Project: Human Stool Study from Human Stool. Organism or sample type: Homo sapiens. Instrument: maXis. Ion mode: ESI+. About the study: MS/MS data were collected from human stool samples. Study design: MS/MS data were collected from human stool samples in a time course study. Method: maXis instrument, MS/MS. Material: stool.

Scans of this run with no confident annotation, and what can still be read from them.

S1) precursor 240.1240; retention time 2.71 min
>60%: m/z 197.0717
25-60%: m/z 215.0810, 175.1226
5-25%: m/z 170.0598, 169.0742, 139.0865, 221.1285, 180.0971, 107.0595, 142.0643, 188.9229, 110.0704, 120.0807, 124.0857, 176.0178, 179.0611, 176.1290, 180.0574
Tentative composition C12H18NO4+. This spectrum alone may not be enough to confirm it. Much of the strong signal is not assigned to this ion.

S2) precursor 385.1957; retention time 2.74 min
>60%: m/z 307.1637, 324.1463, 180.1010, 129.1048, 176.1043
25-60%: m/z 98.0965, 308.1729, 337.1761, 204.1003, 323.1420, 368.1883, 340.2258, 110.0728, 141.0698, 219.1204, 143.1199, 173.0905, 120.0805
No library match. No confident formula. Low-mass fragments fit 141.0698 C11H9+, 120.0805 C8H10N+, 98.0965 C6H12N+.

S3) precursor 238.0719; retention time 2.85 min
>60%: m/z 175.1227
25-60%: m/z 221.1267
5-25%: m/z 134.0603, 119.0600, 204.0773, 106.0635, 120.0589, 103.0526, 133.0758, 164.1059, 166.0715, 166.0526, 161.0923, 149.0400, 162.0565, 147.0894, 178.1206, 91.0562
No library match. No confident formula. Low-mass fragments fit 133.0758 C8H9N2+, 119.0600 C7H7N2+.

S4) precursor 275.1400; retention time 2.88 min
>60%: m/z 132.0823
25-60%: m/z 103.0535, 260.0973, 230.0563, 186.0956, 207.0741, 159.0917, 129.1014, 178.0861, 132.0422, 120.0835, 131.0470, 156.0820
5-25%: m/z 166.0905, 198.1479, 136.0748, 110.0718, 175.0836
Tentative composition C15H19N2O3+. Much of the strong signal is not assigned to this ion.

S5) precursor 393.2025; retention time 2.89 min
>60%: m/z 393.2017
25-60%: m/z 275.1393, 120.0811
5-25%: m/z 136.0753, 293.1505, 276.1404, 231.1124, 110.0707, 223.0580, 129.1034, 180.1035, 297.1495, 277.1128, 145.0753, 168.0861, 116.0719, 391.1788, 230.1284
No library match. No confident formula. Low-mass fragments fit 129.1034 C6H13N2O+, 120.0811 C8H10N+, 110.0707 C5H8N3+.

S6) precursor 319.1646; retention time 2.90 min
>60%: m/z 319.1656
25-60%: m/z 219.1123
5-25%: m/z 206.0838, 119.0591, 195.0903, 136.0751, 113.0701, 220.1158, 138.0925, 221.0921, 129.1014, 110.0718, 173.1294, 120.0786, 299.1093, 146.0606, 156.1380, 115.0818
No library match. No confident formula.

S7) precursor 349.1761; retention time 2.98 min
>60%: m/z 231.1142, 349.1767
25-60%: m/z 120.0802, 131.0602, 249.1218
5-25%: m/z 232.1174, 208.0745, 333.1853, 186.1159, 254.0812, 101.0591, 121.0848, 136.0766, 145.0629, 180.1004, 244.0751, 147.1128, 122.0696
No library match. Candidate ion formulas, none certain: C18H25N2O5+ (score 0.37, explains 84%). Low-mass fragments fit 136.0766 C8H10NO+, 131.0602 C8H7N2+, 120.0802 C8H10N+.

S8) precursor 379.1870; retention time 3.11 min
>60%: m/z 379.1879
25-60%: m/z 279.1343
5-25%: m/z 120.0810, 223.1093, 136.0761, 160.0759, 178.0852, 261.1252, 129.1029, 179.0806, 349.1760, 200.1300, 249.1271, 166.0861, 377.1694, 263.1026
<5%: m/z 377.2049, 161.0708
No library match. Candidate ion formulas, none certain: C19H27N2O6+ (score 0.19, explains 96%). Neutral losses: CH2O to 349.1760. Low-mass fragments fit 129.1029 C6H13N2O+, 120.0810 C8H10N+.

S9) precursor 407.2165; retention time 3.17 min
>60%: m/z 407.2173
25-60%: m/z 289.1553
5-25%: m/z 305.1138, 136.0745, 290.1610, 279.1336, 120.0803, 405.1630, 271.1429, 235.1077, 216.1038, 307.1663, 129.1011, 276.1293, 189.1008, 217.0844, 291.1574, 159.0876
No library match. No confident formula. Low-mass fragments fit 120.0803 C8H10N+.

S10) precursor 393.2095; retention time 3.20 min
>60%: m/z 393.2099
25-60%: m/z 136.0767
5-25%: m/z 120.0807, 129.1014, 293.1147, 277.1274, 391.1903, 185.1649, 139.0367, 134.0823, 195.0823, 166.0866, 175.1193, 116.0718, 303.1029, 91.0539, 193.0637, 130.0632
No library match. No confident formula. Low-mass fragments fit 136.0767 C8H10NO+, 120.0807 C8H10N+, 91.0539 C7H7+.

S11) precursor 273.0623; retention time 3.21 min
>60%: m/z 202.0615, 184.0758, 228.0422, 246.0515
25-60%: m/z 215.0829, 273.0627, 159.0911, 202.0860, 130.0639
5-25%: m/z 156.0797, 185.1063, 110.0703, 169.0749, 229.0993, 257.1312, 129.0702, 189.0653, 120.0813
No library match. No confident formula. Neutral losses: HCN to 246.0515. Low-mass fragments fit 159.0911 C10H11N2+, 120.0813 C8H10N+.

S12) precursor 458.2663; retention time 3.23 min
>60%: m/z 152.0713 [C8H10NO2+], 182.1178 [C10H16NO2+], 180.1007 [C10H14NO2+]
25-60%: m/z 247.1792 [C15H23N2O+], 307.2021 [C17H27N2O3+], 134.0593 [C8H8NO+]
5-25%: m/z 305.1859 [C17H25N2O3+], 245.1713, 165.0566 [C12H7N+•], 120.0815 [C8H10N+], 173.1286 [C8H17N2O2+], 129.1021 [C6H13N2O+], 154.0861 [C8H12NO2+], 163.0400 [C9H7O3+], 396.1819, 143.1155, 153.0730, 168.1023 [C9H14NO2+]
Tentative composition C25H36N3O5+.
Chance of each structure for C25H35N3O5 [M+H]+: CCOC(=O)c1c(C)[nH]c(CN(C(=O)Nc2cc(OC)ccc2OC)C2CCCCC2)c1C: 0.11; CCOC(=O)c1[nH]c(C)c(CN(C(=O)Nc2ccc(OC)cc2OC)C2CCCCC2)c1C: 0.04; none of these: 0.85

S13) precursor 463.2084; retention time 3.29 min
>60%: m/z 288.1224 [C16H18NO4+]
25-60%: m/z 306.1336 [C16H20NO5+], 120.0825
5-25%: m/z 445.1970 [C23H29N2O7+], 463.2076 [precursor], 289.1253, 208.0955 [C11H14NO3+], 129.1021 [C6H13N2O+], 307.1410 [C16H21NO5+•], 303.1333 [C16H19N2O4+], 328.1219 [C21H16N2O2+•], 188.0682, 186.1112 [C9H16NO3+], 290.1302 [C20H18O2+•], 110.0682, 213.0871 [C9H13N2O4+], 111.0435 [C6H7O2+], 270.1132 [C16H16NO3+]
Tentative composition C23H31N2O8+.

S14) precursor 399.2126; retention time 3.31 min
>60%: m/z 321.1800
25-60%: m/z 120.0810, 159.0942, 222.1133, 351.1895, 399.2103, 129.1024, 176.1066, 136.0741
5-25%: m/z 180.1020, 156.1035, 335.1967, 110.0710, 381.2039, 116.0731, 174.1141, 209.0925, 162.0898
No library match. No confident formula. Neutral losses: CH2O2 + H2O to 335.1967. Low-mass fragments fit 120.0810 C8H10N+.

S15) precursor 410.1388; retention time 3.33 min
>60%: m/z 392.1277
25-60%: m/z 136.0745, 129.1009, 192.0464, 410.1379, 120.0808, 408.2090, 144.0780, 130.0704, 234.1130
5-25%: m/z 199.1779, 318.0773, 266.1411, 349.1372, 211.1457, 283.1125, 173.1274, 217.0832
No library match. No confident formula. Neutral losses: H2O to 392.1277. Low-mass fragments fit 120.0808 C8H10N+.

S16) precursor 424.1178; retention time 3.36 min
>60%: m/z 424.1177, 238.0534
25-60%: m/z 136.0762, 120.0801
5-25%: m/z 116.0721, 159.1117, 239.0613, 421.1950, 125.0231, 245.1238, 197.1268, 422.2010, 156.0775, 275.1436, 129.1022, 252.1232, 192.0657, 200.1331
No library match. Candidate ion formulas, none certain: C18H22N3O7S+ (score 0.47, explains 81%). Low-mass fragments fit 136.0762 C8H10NO+.

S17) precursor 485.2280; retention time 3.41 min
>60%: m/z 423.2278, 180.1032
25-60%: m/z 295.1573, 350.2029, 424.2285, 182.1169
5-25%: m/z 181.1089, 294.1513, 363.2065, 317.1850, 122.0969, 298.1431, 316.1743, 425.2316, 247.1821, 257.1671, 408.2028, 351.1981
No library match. No confident formula. Low-mass fragments fit 122.0969 C8H12N+.

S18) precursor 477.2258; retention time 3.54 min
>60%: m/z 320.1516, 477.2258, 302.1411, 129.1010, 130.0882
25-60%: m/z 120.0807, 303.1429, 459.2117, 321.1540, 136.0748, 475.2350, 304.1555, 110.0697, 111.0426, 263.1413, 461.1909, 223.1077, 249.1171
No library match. No confident formula. Low-mass fragments fit 120.0807 C8H10N+.

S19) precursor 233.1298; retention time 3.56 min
>60%: m/z 187.1238 [C12H15N2+], 215.1180 [C13H15N2O+], 160.0998 [C10H12N2+•]
25-60%: m/z 159.0914 [C10H11N2+]
5-25%: m/z 233.1291 [precursor], 188.1245, 145.0774, 216.1226, 161.1046, 172.0993, 146.0813
<5%: m/z 131.0601 [C8H7N2+], 189.1283, 173.1073 [C11H13N2+], 120.0793, 162.0985, 217.1270, 175.0861
Tentative composition C13H17N2O2+. This spectrum alone may not be enough to confirm it.

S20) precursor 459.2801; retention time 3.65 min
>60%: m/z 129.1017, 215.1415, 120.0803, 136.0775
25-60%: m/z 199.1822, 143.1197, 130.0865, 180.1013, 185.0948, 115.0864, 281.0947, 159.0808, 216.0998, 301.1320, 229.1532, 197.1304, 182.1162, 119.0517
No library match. No confident formula. Low-mass fragments fit 120.0803 C8H10N+, 115.0864 C5H11N2O+.

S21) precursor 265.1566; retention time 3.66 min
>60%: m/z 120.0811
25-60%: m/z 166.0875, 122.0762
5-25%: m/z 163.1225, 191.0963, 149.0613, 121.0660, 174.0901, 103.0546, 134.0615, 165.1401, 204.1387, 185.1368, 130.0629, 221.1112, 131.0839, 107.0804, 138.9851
Tentative composition C14H21N2O3+. This scan alone may not settle the call.

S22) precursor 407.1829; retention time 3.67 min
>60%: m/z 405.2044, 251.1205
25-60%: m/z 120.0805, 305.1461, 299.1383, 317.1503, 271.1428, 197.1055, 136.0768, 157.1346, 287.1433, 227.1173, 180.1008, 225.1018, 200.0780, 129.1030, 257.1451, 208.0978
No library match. No confident formula. Neutral losses: C6H12O6 to 227.1173. Low-mass fragments fit 157.1346 C8H17N2O+, 136.0768 C8H10NO+, 129.1030 C6H13N2O+, 120.0805 C8H10N+.

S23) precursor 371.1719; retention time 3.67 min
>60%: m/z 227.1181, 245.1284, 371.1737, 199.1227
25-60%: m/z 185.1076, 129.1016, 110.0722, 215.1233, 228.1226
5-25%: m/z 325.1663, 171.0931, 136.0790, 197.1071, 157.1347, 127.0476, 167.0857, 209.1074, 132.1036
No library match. No confident formula. Neutral losses: CH2O2 to 325.1663. Low-mass fragments fit 157.1347 C8H17N2O+.

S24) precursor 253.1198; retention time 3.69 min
>60%: m/z 161.1078 [C10H13N2+], 235.1091 [C12H15N2O3+], 147.0918 [C9H11N2+]
25-60%: m/z 207.1141 [C11H15N2O2+]
5-25%: m/z 162.1119, 217.0996, 175.0875 [C10H11N2O+], 236.1103, 189.1041, 165.1019 [C9H13N2O+], 133.0758 [C8H9N2+], 148.0973, 193.0975 [C10H13N2O2+], 120.0789, 145.0760 [C9H9N2+], 146.0834, 132.0697, 208.1195
Tentatively 3-ethyl-2,5-pyrazinedipropanoic acid, CCc1nc(CCC(=O)O)cnc1CCC(=O)O (C12H16N2O4, [M+H]+). Class: Diazines.
Chance of each structure for C12H16N2O4 [M+H]+: 3-ethyl-2,5-pyrazinedipropanoic acid, CCc1nc(CCC(=O)O)cnc1CCC(=O)O: 0.50; Cc1nc(CCC(=O)O)c(C)nc1CCC(=O)O: 0.07; none of these: 0.43

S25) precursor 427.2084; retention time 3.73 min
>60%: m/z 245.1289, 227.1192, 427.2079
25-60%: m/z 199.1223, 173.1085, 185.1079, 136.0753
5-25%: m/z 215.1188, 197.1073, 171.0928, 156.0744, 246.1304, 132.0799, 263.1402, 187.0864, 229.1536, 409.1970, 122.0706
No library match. Candidate ion formulas, none certain: C19H28N6NaO4+ (score 0.37, explains 93%). Neutral losses: H2O to 409.1970. Low-mass fragments fit 122.0706 C6H8N3+.
